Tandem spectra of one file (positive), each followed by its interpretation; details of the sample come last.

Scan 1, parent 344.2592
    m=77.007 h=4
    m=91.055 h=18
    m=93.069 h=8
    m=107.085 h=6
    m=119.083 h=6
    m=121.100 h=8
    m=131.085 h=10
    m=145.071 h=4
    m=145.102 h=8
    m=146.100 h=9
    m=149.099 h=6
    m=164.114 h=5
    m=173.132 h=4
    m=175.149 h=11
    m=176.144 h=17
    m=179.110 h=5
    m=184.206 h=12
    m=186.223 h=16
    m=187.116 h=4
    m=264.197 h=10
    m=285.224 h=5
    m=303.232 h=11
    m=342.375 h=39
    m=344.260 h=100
Best ion formula, uncertain: C22H34NO2+. It comes off at 7.4 min.

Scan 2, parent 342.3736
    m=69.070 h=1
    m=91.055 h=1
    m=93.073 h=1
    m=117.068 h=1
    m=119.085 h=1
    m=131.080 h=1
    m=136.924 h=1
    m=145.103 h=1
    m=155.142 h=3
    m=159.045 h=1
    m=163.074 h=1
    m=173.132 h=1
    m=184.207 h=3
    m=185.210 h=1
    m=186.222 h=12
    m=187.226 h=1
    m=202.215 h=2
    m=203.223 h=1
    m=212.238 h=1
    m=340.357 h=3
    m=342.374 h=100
C22H48NO+; most likely C22H48NO as [M]+. No structure assigned. It comes off at 7.0 min.

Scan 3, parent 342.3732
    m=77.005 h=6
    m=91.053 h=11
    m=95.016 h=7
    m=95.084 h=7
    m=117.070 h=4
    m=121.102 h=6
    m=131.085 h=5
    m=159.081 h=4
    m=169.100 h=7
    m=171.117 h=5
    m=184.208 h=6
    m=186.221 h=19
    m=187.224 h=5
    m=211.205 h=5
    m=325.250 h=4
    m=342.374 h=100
By mass alone: 131.085 C10H11+, 121.102 C9H13+, 117.070 C9H9+. It comes off at 6.4 min.

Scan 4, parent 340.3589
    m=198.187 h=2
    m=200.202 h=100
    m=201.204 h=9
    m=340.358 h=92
The ion is C22H46NO+. This scan alone may not settle the call. It comes off at 7.6 min.

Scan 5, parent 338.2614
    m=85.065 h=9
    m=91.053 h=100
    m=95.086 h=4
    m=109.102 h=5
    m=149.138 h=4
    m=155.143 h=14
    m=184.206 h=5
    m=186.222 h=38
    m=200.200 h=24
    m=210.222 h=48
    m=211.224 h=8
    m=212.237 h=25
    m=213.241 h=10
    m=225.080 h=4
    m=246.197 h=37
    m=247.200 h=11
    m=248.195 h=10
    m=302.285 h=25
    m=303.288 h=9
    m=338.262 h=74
By mass alone: 91.053 C7H7+, 85.065 C5H9O+. Possible markers: 91.053 (benzyl or tropylium). It comes off at 6.7 min.

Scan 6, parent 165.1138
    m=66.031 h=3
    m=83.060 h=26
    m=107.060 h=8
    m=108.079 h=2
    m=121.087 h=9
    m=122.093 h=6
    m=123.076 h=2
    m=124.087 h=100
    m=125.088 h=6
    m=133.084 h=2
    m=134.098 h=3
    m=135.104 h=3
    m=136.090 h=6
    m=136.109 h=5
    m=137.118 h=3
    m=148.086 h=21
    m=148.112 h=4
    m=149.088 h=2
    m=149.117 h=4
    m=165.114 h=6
The ion is C8H13N4+. This scan alone may not settle the call. It comes off at 13.1 min.
Peaks:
- 83.060: C4H7N2+ (loss of C4H6N2)
- 107.060: C6H7N2+ (loss of C2H6N2)
- 124.087: C6H10N3+ (loss of C2H3N)
- 165.114: precursor

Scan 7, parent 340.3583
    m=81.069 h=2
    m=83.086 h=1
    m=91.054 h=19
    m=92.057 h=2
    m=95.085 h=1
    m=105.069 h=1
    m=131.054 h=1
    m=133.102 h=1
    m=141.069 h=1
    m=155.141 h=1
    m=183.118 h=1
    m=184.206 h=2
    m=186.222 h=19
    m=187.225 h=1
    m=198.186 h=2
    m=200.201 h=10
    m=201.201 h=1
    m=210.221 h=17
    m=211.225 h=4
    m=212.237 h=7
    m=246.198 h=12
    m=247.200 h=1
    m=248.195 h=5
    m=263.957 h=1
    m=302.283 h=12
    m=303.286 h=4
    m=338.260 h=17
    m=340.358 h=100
The ion is C22H46NO+. It comes off at 6.7 min.

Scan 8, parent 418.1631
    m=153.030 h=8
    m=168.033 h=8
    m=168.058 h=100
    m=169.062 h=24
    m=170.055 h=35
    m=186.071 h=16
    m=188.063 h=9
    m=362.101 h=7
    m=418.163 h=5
[M+H]+ of C19H28ClNO7; probably CC(NC(C)(C)C)C(OC1OC(C(=O)O)C(O)C(O)C1O)c1cccc(Cl)c1 or a near isomer. Class: Organooxygen compounds. It comes off at 3.8 min.
Possible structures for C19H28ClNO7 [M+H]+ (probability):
- CC(NC(C)(C)C)C(OC1OC(C(=O)O)C(O)C(O)C1O)c1cccc(Cl)c1 (74%)
- CC(C(O)c1cccc(Cl)c1)N(C1OC(C(=O)O)C(O)C(O)C1O)C(C)(C)C (5%)
- none of these (21%)
Peaks:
- 153.030: C5H10ClO3+
- 168.058: C9H11ClN+
- 362.101: C15H21ClNO7+ (loss of C4H8)
- 418.163: precursor

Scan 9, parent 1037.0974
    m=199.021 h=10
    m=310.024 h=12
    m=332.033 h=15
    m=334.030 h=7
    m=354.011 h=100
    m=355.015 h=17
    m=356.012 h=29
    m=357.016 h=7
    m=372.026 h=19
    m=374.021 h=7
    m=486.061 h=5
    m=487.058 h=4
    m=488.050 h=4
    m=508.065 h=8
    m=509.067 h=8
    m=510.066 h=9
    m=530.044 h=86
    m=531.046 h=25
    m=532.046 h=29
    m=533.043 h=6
C40H34Cl2F6N2NaO18+; most likely C20H17ClF3NO9 as [2M+Na]+. No structure assigned. This ion alone may not settle the call. It comes off at 5.4 min.

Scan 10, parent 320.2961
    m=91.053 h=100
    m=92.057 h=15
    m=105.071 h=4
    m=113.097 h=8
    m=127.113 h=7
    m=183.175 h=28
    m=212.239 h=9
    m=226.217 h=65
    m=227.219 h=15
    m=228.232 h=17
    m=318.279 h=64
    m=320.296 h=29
Best ion formula, uncertain: C21H38NO+. It comes off at 5.6 min.

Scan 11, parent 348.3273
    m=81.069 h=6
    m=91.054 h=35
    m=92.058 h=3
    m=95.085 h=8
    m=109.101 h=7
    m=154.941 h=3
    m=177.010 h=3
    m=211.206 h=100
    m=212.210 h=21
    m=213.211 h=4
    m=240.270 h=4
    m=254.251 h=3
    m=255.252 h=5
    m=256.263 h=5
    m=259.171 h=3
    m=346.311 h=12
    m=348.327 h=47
C23H42NO+; most likely C23H42NO as [M]+. No structure assigned. Class: Benzene and substituted derivatives. It comes off at 6.7 min.
Possible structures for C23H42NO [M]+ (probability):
- CCCCCCCCCCCCC(O)C[N+](C)(C)Cc1ccccc1 (in silico) (14%)
- CCCCCCCCCCCC(O)CC[N+](C)(C)Cc1ccccc1 (in silico) (4%)
- none of these (82%)
Peaks:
- 81.069: C6H9+
- 91.054: C7H7+
- 95.085: C7H11+
- 109.101: C8H13+
- 211.206: C14H27O+
- 256.263: C16H34NO+ (loss of C7H8)
- 348.327: precursor

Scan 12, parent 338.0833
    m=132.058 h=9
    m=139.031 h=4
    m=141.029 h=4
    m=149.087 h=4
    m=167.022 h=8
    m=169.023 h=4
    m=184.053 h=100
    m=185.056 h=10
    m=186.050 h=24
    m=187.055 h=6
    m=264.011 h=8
Best ion formula, uncertain: C13H21ClNO5S+. It comes off at 3.1 min.
Peaks:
- 132.058: C6H11ClN+
- 184.053: C9H11ClNO+
- 186.050: C12H10S+•

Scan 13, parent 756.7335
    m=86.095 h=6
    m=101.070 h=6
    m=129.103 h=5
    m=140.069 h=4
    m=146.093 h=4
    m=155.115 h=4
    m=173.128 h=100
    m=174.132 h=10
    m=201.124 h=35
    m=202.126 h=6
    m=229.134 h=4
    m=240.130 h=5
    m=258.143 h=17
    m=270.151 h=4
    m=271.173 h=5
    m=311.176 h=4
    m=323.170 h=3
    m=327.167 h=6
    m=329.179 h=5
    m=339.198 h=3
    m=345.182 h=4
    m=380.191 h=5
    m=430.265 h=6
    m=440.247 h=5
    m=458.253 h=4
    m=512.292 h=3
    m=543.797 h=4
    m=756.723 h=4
By mass alone: 173.128 C8H17N2O2+, 101.070 C4H9N2O+. It comes off at 4.1 min.

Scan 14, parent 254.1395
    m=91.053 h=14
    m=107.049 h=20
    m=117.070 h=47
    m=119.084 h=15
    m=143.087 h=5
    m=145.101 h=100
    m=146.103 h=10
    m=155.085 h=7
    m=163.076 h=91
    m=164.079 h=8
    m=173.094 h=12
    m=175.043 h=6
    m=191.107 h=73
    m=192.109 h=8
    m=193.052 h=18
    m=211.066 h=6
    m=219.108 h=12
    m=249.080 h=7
Precursor loses C3H9NO2 to 163.076. By mass alone: 145.101 C11H13+, 117.070 C9H9+, 107.049 C7H7O+. It comes off at 4.7 min.

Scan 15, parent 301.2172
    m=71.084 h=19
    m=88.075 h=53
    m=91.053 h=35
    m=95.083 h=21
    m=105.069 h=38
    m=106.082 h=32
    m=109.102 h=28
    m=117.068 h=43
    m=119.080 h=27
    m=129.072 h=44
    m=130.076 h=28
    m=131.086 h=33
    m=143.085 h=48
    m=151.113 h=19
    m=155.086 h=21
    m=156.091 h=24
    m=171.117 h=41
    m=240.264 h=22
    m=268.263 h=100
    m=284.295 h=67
Best ion formula, uncertain: C20H29O2+. Some main peaks are unassigned, so the spectrum may be mixed. It comes off at 6.4 min.

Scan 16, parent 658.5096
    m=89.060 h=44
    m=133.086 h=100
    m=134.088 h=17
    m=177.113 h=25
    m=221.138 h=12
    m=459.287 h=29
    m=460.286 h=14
C33H72NO11+; most likely C33H68O11 as [M+NH4]+. No structure assigned. Class: Organooxygen compounds. It comes off at 8.0 min.
Possible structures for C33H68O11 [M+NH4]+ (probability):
- C13-Alcohol-10-ethoxylate, CCCCCCCCCCCCCOCCOCCOCCOCCOCCOCCOCCOCCOCCOCCO (23%)
- CCCCCCCCCCCC(C)OCCOCCOCCOCCOCCOCCOCCOCCOCCOCCO (20%)
- CC(C)CCCCCCCCCCOCCOCCOCCOCCOCCOCCOCCOCCOCCOCCO (5%)
- none of these (52%)
Peaks:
- 89.060: C4H9O2+
- 133.086: C6H13O3+
- 177.113: C8H17O4+
- 221.138: C10H21O5+

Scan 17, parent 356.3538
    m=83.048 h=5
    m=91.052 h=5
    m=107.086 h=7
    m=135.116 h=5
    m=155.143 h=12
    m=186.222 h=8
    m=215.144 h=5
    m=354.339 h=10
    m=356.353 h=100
C22H46NO2+; most likely C22H45NO2 as [M+H]+. No structure assigned. It comes off at 5.8 min.
Peaks:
- 83.048: C5H7O+
- 107.086: C8H11+
- 135.116: C10H15+
- 155.143: C10H19O+
- 186.222: C12H28N+
- 356.353: precursor

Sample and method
Species: Homo sapiens
Instrument: maXis
Material: blood plasma
Mdd onset: Before HIV
Clinical group: HIV+, Lifetime MDD
Data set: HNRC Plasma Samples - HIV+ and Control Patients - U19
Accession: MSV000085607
